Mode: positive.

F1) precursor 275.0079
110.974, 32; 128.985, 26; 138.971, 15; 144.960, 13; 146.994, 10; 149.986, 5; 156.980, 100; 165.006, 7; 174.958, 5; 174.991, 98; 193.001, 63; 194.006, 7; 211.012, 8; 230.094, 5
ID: Reads as metal adduct ion. (p = 0.84). Retention 22 s.

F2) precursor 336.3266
69.069, 32 C5H9+; 79.054, 21 C6H7+; 81.069, 27 C6H9+; 83.085, 36 C6H11+; 95.085, 100 C7H11+; 100.077, 21; 107.086, 28; 109.101, 57 C8H13+; 114.092, 39; 121.102, 31 C9H13+; 133.101, 27 C10H13+; 135.116, 38 C10H15+; 149.134, 23; 319.301, 29
ID: A weak lead: FA 22:2 amide, C22H41NO, [M+H]+. (p = 0.72). Retention 521 s.

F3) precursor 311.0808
92.049, 14 C6H6N+; 108.044, 31 C6H6NO+; 141.054, 4 C7H9O3+; 154.061, 9 C6H8N3O2+; 155.067, 5; 156.011, 36 C6H6NO2S+; 156.076, 100 C6H10N3O2+; 157.050, 3; 157.080, 6; 173.059, 9; 218.023, 9 C6H8N3O4S+; 230.079, 4; 245.104, 9 C12H13N4O2+; 311.080, 18 precursor
ID: Likely Sulfadimethoxine, COc1cc(NS(=O)(=O)c2ccc(N)cc2)nc(OC)n1 (C12H14N4O4S, [M+H]+). Class: Benzene and substituted derivatives. (p = 0.79). Retention 233 s.
Chance of each structure for C12H14N4O4S [M+H]+: 79% Sulfadimethoxine, COc1cc(NS(=O)(=O)c2ccc(N)cc2)nc(OC)n1; 9% sulphamoprine, COc1cc(OC)nc(NS(=O)(=O)c2ccc(N)cc2)n1; 5% Sulfadoxine, COc1ncnc(NS(=O)(=O)c2ccc(N)cc2)c1OC; 7% none of these

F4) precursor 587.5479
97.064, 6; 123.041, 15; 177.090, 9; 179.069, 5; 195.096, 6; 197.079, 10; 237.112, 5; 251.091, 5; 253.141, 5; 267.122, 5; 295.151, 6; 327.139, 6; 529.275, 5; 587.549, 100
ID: Ion formula probably C36H72N2NaO2+. This ion alone may not settle the call. Retention 540 s.

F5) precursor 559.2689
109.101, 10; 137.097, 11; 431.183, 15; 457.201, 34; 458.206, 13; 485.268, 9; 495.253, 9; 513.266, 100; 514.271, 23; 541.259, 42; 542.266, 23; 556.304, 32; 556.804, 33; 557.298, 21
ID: Ion formula probably C34H39O7+. Retention 446 s.

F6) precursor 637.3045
147.115, 7; 239.040, 4; 295.111, 6 C22H15O+; 295.159, 4; 337.025, 39; 338.024, 5; 393.087, 47 C15H23O8P2+; 394.093, 6; 469.113, 11; 525.181, 41 C25H35O8P2+; 526.183, 15; 581.242, 100 C29H43O8P2+; 582.246, 27; 637.312, 28
ID: Ion formula probably C33H51O8P2+. (p = 0.58). Retention 491 s.
Chance of each structure for C33H50O8P2 [M+H]+: 47% CC(C)(C)c1ccc(OP2(=O)OCC3(CO2)COP(=O)(Oc2ccc(C(C)(C)C)cc2C(C)(C)C)OC3)c(C(C)(C)C)c1; 53% none of these

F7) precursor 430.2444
81.068, 3; 84.081, 3; 99.044, 6 C5H7O2+; 102.090, 6 C5H12NO+; 115.038, 11 C5H7O3+; 123.117, 12 C9H15+; 159.065, 35 C7H11O4+; 160.068, 3; 176.092, 5; 216.123, 100 C10H18NO4+; 217.127, 12; 242.139, 4 C12H20NO4+; 430.240, 7 precursor
ID: Likely COC(=O)CCC(=O)OCCN1C(C)(C)CC(OC(=O)CCC(=O)OC)CC1(C)C (C21H35NO8, [M+H]+). Class: Carboxylic acids and derivatives. (p = 0.78). Retention 210 s.
Chance of each structure for C21H35NO8 [M+H]+: 78% COC(=O)CCC(=O)OCCN1C(C)(C)CC(OC(=O)CCC(=O)OC)CC1(C)C; 22% none of these

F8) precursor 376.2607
126.054, 2 C6H8NO2+; 208.145, 4 C13H20O2+•; 209.128, 16 C11H17N2O2+; 210.129, 2; 218.129, 7 C12H16N3O+; 219.113, 2 C12H15N2O2+; 275.176, 11 C16H23N2O2+; 292.202, 25 C16H26N3O2+; 293.187, 14 C19H23N3+•; 294.191, 2; 302.186, 31 C17H24N3O2+; 303.191, 6; 358.247, 3 C21H32N3O2+; 376.260, 100 precursor
ID: Likely CC(C)(C)C(=O)Nc1cc(NC(=O)C(C)(C)C)cc(NC(=O)C(C)(C)C)c1 (C21H33N3O3, [M+H]+). Class: Benzene and substituted derivatives. (p = 0.71). Retention 332 s.
Chance of each structure for C21H33N3O3 [M+H]+: 71% CC(C)(C)C(=O)Nc1cc(NC(=O)C(C)(C)C)cc(NC(=O)C(C)(C)C)c1; 29% none of these

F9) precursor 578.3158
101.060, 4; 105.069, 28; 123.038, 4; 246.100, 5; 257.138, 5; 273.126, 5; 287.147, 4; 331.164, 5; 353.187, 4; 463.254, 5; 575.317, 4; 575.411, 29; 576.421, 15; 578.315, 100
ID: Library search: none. No formula scored well. Small ions: 105.069 C8H9+, 101.060 C5H9O2+. Retention 446 s.

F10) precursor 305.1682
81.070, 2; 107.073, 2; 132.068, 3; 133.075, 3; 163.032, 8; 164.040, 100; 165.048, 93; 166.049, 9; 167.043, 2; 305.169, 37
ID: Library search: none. Formula candidates: C17H25N2OS+, score 0.54. The first would be C17H24N2OS as [M+H]+. Assuming C17H25N2OS+: fragments: 165.048 C8H9N2S+, 163.032 C8H7N2S+. Retention 352 s.

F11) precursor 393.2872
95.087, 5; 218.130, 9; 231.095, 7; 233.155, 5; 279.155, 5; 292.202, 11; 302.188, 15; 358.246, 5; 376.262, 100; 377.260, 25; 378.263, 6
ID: Ion formula probably C21H37N4O3+. This ion alone may not settle the call. Retention 336 s.

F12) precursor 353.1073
118.064, 6 C8H8N+; 128.047, 4; 145.076, 100 C9H9N2+; 146.079, 6; 163.033, 23; 164.039, 6; 165.048, 32 C8H9N2S+; 166.054, 4; 171.056, 7 C10H7N2O+; 173.101, 3; 178.044, 12 C10H10OS+•; 189.065, 3; 205.082, 3; 209.079, 3
ID: Ion formula probably C18H17N4O2S+. (p = 0.73). Retention 241 s.

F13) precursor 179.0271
92.050, 11 C6H6N+; 97.009, 10 C5H5S+; 103.041, 9; 104.048, 42; 118.053, 10; 131.060, 35 C8H7N2+; 135.012, 8; 147.055, 36 C8H7N2O+; 149.016, 20 C7H5N2S+; 151.032, 100 C7H7N2S+; 161.016, 11 C8H5N2S+; 164.039, 12; 176.982, 11; 179.027, 15 precursor
ID: Ion formula probably C8H7N2OS+. (p = 0.59). Retention 161 s.

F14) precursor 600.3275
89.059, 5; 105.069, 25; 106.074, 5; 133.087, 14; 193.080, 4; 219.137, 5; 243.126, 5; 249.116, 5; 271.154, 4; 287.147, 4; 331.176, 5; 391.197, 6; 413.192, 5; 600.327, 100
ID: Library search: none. No formula scored well. Small ions: 105.069 C8H9+, 89.059 C4H9O2+. Retention 446 s.

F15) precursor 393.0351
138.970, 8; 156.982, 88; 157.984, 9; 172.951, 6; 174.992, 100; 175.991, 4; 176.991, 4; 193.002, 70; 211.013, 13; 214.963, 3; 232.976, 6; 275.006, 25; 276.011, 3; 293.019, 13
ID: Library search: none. Formula candidates: C11H13N4O10S+, score 0.51. The first would be C11H12N4O10S as [M+H]+. Retention 22 s.

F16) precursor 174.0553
90.902, 6; 92.901, 2; 128.049, 100 C9H6N+; 129.050, 14; 146.060, 31 C9H8NO+; 147.063, 6; 156.963, 3
ID: [M+H]+ of C10H7NO2; best candidate, uncertain: 2-quinolinecarboxylic acid, O=C(O)c1ccc2ccccc2n1. (p = 0.64). Retention 88 s.
Chance of each structure for C10H7NO2 [M+H]+: 64% 2-quinolinecarboxylic acid, O=C(O)c1ccc2ccccc2n1; 36% none of these

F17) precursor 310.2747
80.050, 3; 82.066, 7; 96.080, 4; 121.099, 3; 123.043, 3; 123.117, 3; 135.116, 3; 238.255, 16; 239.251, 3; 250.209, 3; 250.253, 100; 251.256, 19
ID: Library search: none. Formula candidates: C19H36NO2+, score 0.77. Assuming C19H36NO2+: assigned ions: 250.253 C17H32N+, 82.066 C5H8N+. Mass differences fit C2H4O2 to 250.253. Retention 401 s.

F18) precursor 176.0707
103.054, 16 C8H7+; 128.049, 2; 130.065, 100 C9H8N+ indolylmethyl (quinolinium); 131.068, 12
ID: Likely Indole-3-acetic acid, O=C(O)Cc1c[nH]c2ccccc12 (C10H9NO2, [M+H]+). Class: Indoles and derivatives. (p = 0.71). Retention 208 s.
Chance of each structure for C10H9NO2 [M+H]+: 71% Indole-3-acetic acid, O=C(O)Cc1c[nH]c2ccccc12; 29% none of these

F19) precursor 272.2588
86.059, 8 C4H8NO+; 100.075, 9 C5H10NO+; 102.089, 4; 153.024, 4; 254.249, 100 C16H32NO+; 255.251, 19; 256.261, 9; 272.257, 20 precursor
ID: Likely formula C16H33NO2 ([M+H]+, ion C16H34NO2+). A better scan would help confirm this. (p = 0.82). Retention 324 s.
Chance of each structure for C16H33NO2 [M+H]+: 40% 2-(Dodecyldimethylammonio)acetate, CCCCCCCCCCCC[N+](C)(C)CC(=O)[O-]; 5% 4-dodecyl-4-oxidomorpholin-4-ium, CCCCCCCCCCCC[N+]1([O-])CCOCC1; 55% none of these

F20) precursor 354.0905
136.020, 7; 163.032, 100 C8H7N2S+; 164.036, 10; 189.047, 6 C10H9N2S+; 233.107, 20 C16H13N2+; 234.111, 7; 258.102, 7 C17H12N3+; 259.109, 5; 276.061, 12; 277.062, 5; 290.073, 9 C17H12N3S+; 292.090, 30 C17H14N3S+; 293.094, 5; 308.087, 5
ID: Ion formula probably C18H16N3O3S+. (p = 0.77). Retention 267 s.

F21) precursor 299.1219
91.051, 3; 115.054, 23 C9H7+; 116.058, 3; 117.069, 40 C9H9+; 118.073, 5; 132.066, 4; 163.033, 29 C8H7N2S+; 164.041, 34 C8H8N2S+•; 165.048, 100 C8H9N2S+; 166.050, 13; 167.044, 5; 281.110, 61 C17H17N2S+; 282.115, 13; 283.113, 3
ID: [M+H]+ of C17H18N2OS; best candidate, uncertain: Cc1ccc2nc(SCC(C)(O)c3ccccc3)[nH]c2c1. Class: Benzimidazoles. (p = 0.64). Retention 236 s.
Chance of each structure for C17H18N2OS [M+H]+: 64% Cc1ccc2nc(SCC(C)(O)c3ccccc3)[nH]c2c1; 36% none of these

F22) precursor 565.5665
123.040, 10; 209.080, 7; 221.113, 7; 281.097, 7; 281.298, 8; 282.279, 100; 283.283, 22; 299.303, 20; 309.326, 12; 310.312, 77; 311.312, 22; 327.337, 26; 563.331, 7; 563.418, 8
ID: Ion formula C36H73N2O2+; adduct and structure open. A better scan would help confirm this. Retention 538 s.

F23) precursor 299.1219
91.054, 4 C7H7+; 115.054, 16 C9H7+; 116.058, 4; 117.069, 33 C9H9+; 118.073, 3; 132.068, 4; 136.024, 3; 163.032, 25 C8H7N2S+; 164.040, 29 C8H8N2S+•; 165.048, 100 C8H9N2S+; 166.052, 9; 167.044, 5; 281.111, 60 C17H17N2S+; 282.114, 11
ID: [M+H]+ of C17H18N2OS; best candidate, uncertain: Cc1ccc2nc(SCC(C)(O)c3ccccc3)[nH]c2c1. Class: Benzimidazoles. (p = 0.64). Retention 238 s.
Chance of each structure for C17H18N2OS [M+H]+: 64% Cc1ccc2nc(SCC(C)(O)c3ccccc3)[nH]c2c1; 36% none of these

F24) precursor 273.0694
109.053, 4; 133.076, 2; 136.021, 2; 139.005, 2; 163.033, 100 C8H7N2S+; 164.037, 19; 165.047, 14 C8H9N2S+; 273.069, 33 precursor
ID: Ion formula probably C14H13N2O2S+. (p = 0.59). Retention 199 s.

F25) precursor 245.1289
98.060, 24 C5H8NO+; 118.065, 17 C8H8N+; 120.081, 100 C8H10N+; 130.066, 20; 132.081, 37 C9H10N+; 142.065, 20 C10H8N+; 146.060, 48 C9H8NO+; 153.066, 23 C7H9N2O2+; 154.073, 81 C7H10N2O2+•; 159.092, 79 C10H11N2+; 170.060, 29 C11H8NO+; 172.113, 24; 188.071, 42 C11H10NO2+; 245.130, 17 precursor
ID: Likely cyclo(L-Phe-D-Pro), O=C1NC(Cc2ccccc2)C(=O)N2CCCC12 or a close isomer (C14H16N2O2, [M+H]+). Class: Carboxylic acids and derivatives. (p = 0.84). Retention 195 s.
Chance of each structure for C14H16N2O2 [M+H]+: 84% cyclo(L-Phe-D-Pro), O=C1NC(Cc2ccccc2)C(=O)N2CCCC12; 3% 3-benzyl-6-propan-2-ylidenepiperazine-2,5-dione, CC(C)=C1NC(=O)C(Cc2ccccc2)NC1=O; 13% none of these

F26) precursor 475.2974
123.042, 12; 165.048, 9; 193.080, 5; 198.082, 4; 251.046, 97 C12H12O4P+; 252.049, 15; 307.110, 100 C16H20O4P+; 308.109, 14; 363.172, 90 C20H28O4P+; 364.175, 18; 365.184, 5; 473.287, 4; 473.334, 7; 475.295, 5 precursor
ID: Likely formula C28H43O4P ([M+H]+, ion C28H44O4P+). Class: Organic phosphoric acids and derivatives. (p = 0.88). Retention 484 s.
Chance of each structure for C28H43O4P [M+H]+: 30% bis(2,4-ditert-butylphenyl) hydrogen phosphate, CC(C)(C)c1ccc(OP(=O)(O)Oc2ccc(C(C)(C)C)cc2C(C)(C)C)c(C(C)(C)C)c1; 7% bis(2,6-ditert-butylphenyl) hydrogen phosphate, CC(C)(C)c1cccc(C(C)(C)C)c1OP(=O)(O)Oc1c(C(C)(C)C)cccc1C(C)(C)C; 4% CC(C)(C)CC(C)(C)c1ccc(OP(=O)(O)Oc2ccc(C(C)(C)CC(C)(C)C)cc2)cc1; 3% bis(3,5-ditert-butylphenyl) hydrogen phosphate, CC(C)(C)c1cc(OP(=O)(O)Oc2cc(C(C)(C)C)cc(C(C)(C)C)c2)cc(C(C)(C)C)c1; 56% none of these

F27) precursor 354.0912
136.021, 11 C7H6NS+; 163.032, 100 C8H7N2S+; 164.033, 10; 165.047, 5 C8H9N2S+; 189.050, 13; 233.107, 20 C16H13N2+; 234.114, 9; 258.101, 6 C17H12N3+; 276.059, 12; 277.066, 8; 290.072, 7 C17H12N3S+; 292.091, 31 C17H14N3S+; 293.091, 9 C17H13N2O3+; 354.090, 8 precursor
ID: Ion formula probably C18H16N3O3S+. (p = 0.77). Retention 264 s.

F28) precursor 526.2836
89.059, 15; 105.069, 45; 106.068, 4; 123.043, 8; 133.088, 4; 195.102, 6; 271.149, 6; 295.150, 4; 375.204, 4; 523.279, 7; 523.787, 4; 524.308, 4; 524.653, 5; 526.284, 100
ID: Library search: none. No formula scored well. Small ions: 105.069 C8H9+, 89.059 C4H9O2+. Retention 410 s.

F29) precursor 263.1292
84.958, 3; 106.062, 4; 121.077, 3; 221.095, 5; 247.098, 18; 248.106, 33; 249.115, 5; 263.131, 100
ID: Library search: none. Formula candidates: C16H15N4+, score 0.45. Retention 313 s.

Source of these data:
Organism: Ceratotherium simum simum
Instrument: maXis
Preparation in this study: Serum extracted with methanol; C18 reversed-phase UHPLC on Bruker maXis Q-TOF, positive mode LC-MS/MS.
Material: serum
Extract: methanol
Treatment: digested
Project: SD Zoo - Rhino serum - 2020
